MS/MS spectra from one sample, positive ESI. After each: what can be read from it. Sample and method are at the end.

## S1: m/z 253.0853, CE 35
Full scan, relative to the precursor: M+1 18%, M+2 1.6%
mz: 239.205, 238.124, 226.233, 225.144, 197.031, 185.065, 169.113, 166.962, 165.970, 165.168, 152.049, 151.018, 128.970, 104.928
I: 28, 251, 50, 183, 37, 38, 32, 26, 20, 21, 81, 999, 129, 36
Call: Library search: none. Candidate ion formulas, none certain: C16H13O3+ 0.11. It comes off at 73.3 min.

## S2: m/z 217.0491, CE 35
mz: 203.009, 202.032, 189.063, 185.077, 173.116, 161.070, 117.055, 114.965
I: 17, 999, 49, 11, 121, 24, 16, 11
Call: Ion formula probably C12H9O4+. A better scan would help confirm this. Some main peaks are unassigned, so the spectrum may be mixed. It comes off at 73.4 min.

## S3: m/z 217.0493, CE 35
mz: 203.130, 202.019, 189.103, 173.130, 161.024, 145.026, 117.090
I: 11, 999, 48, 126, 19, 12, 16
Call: Ion formula probably C12H9O4+. A better scan would help confirm this. Some main peaks are unassigned, so the spectrum may be mixed. It comes off at 73.5 min.

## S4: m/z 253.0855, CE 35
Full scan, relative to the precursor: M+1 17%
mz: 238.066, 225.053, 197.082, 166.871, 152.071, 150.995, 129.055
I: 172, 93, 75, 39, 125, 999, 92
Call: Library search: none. No formula scored well. It comes off at 73.9 min.

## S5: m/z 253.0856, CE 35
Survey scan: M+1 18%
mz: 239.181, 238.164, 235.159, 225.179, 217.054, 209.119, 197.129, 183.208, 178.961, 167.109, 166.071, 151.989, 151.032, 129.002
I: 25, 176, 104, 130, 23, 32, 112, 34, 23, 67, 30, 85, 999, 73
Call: Ion formula probably C16H13O3+. A better scan would help confirm this. Some main peaks are unassigned, so the spectrum may be mixed. It comes off at 74.4 min.

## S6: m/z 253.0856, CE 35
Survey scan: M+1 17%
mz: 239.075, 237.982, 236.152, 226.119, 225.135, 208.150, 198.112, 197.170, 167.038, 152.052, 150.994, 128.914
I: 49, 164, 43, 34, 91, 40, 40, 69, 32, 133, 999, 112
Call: Ion formula probably C16H13O3+. A better scan would help confirm this. It comes off at 74.4 min.

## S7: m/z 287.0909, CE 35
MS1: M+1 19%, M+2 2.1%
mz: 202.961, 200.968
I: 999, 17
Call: Ion formula probably C16H15O5+. A better scan would help confirm this. Some main peaks are unassigned, so the spectrum may be mixed. It comes off at 75.4 min.

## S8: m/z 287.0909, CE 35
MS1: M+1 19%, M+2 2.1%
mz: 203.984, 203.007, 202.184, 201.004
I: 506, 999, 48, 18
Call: Ion formula probably C16H15O5+. A better scan would help confirm this. Some main peaks are unassigned, so the spectrum may be mixed. It comes off at 75.4 min.

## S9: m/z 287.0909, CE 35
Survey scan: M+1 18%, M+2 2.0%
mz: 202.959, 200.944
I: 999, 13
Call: Ion formula probably C16H15O5+. A better scan would help confirm this. Some main peaks are unassigned, so the spectrum may be mixed. It comes off at 75.5 min.

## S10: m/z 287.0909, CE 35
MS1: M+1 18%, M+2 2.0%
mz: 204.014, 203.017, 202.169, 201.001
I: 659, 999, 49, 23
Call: Ion formula probably C16H15O5+. A better scan would help confirm this. Some main peaks are unassigned, so the spectrum may be mixed. It comes off at 75.5 min.

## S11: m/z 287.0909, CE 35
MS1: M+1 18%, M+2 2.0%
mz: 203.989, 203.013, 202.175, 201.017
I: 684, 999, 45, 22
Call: Ion formula probably C16H15O5+. Likely class: Coumarins and derivatives. A better scan would help confirm this. It comes off at 75.5 min.
Structure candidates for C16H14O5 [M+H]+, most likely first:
  Oxypeucedanin, CC1(C)OC1COc1c2ccoc2cc2oc(=O)ccc12, p=21%
  Pabulenol, C=C(C)C(O)COc1c2ccoc2cc2oc(=O)ccc12, p=5%
  not listed, p=74%

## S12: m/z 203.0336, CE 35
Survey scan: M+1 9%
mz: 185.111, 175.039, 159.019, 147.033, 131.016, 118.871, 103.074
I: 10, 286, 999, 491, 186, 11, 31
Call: Ion formula probably C11H7O4+. Possibly formed in the source. Some main peaks are unassigned, so the spectrum may be mixed. It comes off at 75.6 min.

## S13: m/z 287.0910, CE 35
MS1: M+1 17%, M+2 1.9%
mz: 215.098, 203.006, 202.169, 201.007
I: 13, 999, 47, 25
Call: Ion formula probably C16H15O5+. A better scan would help confirm this. Some main peaks are unassigned, so the spectrum may be mixed. It comes off at 75.8 min.

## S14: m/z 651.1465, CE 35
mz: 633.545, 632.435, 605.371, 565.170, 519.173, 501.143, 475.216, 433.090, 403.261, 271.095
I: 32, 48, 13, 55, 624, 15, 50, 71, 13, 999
assignment: -, -, -, -, -, -, -, C22H18NaO8+, -, C14H16NaO4+
Call: Ion formula probably C34H28NaO12+. It comes off at 76.3 min.

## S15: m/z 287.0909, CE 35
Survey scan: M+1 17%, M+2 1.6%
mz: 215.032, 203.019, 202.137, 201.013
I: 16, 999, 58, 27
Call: Ion formula probably C16H15O5+. A better scan would help confirm this. Some main peaks are unassigned, so the spectrum may be mixed. It comes off at 76.4 min.

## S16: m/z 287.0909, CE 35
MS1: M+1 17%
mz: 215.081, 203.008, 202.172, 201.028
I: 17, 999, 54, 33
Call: Ion formula probably C16H15O5+. A better scan would help confirm this. Some main peaks are unassigned, so the spectrum may be mixed. It comes off at 76.4 min.

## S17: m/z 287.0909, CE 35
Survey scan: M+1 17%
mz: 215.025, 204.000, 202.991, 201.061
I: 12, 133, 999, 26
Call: Ion formula probably C16H15O5+. A better scan would help confirm this. Some main peaks are unassigned, so the spectrum may be mixed. It comes off at 76.4 min.

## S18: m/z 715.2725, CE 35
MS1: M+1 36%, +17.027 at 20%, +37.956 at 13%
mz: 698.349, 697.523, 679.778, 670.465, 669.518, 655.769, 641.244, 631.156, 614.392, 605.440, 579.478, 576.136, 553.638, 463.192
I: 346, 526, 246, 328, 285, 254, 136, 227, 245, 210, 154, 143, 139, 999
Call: Ion formula probably C38H44NaO12+. Some main peaks are unassigned, so the spectrum may be mixed. It comes off at 76.4 min.

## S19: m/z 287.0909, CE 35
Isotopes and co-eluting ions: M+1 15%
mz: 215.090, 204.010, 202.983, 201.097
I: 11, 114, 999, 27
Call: Ion formula probably C16H15O5+. A better scan would help confirm this. Some main peaks are unassigned, so the spectrum may be mixed. It comes off at 76.5 min.

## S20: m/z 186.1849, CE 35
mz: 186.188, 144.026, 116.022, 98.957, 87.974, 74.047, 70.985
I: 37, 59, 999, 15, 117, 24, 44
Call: Ion formula probably C11H24NO+. A better scan would help confirm this. Some main peaks are unassigned, so the spectrum may be mixed. It comes off at 76.5 min.

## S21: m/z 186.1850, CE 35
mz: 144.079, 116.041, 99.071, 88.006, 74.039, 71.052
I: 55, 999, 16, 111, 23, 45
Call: Ion formula probably C11H24NO+. A better scan would help confirm this. Some main peaks are unassigned, so the spectrum may be mixed. It comes off at 76.6 min.

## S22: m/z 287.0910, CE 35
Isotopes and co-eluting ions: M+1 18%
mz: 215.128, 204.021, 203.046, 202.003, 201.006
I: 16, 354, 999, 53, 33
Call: Ion formula probably C16H15O5+. A better scan would help confirm this. Some main peaks are unassigned, so the spectrum may be mixed. It comes off at 76.6 min.

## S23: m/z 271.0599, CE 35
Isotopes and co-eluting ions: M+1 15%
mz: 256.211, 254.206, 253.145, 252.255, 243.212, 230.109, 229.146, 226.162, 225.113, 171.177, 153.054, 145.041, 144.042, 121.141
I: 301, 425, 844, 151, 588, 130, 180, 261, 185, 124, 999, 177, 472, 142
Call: Ion formula probably C15H11O5+. Some main peaks are unassigned, so the spectrum may be mixed. It comes off at 76.6 min.

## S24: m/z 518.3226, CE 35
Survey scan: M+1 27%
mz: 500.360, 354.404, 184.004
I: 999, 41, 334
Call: Ion formula probably C26H49NO7P+. A better scan would help confirm this. Some main peaks are unassigned, so the spectrum may be mixed. It comes off at 77.0 min.

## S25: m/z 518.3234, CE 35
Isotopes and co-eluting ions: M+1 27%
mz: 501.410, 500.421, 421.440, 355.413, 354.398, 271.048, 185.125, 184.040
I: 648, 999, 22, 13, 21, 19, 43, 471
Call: Ion formula probably C26H49NO7P+. A better scan would help confirm this. Some main peaks are unassigned, so the spectrum may be mixed. It comes off at 77.1 min.

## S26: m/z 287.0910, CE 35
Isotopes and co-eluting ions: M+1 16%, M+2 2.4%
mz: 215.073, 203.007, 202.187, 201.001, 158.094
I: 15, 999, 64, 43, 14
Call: Ion formula probably C16H15O5+. A better scan would help confirm this. Some main peaks are unassigned, so the spectrum may be mixed. It comes off at 77.3 min.

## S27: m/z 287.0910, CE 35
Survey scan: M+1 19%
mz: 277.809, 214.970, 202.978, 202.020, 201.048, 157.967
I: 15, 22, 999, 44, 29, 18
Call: Ion formula probably C16H15O5+. A better scan would help confirm this. Some main peaks are unassigned, so the spectrum may be mixed. It comes off at 77.4 min.

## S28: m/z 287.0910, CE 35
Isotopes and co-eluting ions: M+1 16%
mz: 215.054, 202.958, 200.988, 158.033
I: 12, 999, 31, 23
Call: Ion formula probably C16H15O5+. A better scan would help confirm this. Some main peaks are unassigned, so the spectrum may be mixed. It comes off at 77.5 min.

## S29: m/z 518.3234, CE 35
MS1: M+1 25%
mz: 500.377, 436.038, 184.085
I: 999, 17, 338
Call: Ion formula probably C26H49NO7P+. A better scan would help confirm this. Some main peaks are unassigned, so the spectrum may be mixed. It comes off at 77.5 min.

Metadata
Listed for the study as a whole: Petroselinum crispum, blank sample
Acquired on: LTQ-FT (Thermo Fisher Scientific)
Sample metadata: treatment: cultivation shelf grown, 34S labeled; tissue: shoot; cultivar: Paramount; organism: Petroselinum crispum
Project: LC-MS analysis of parsley
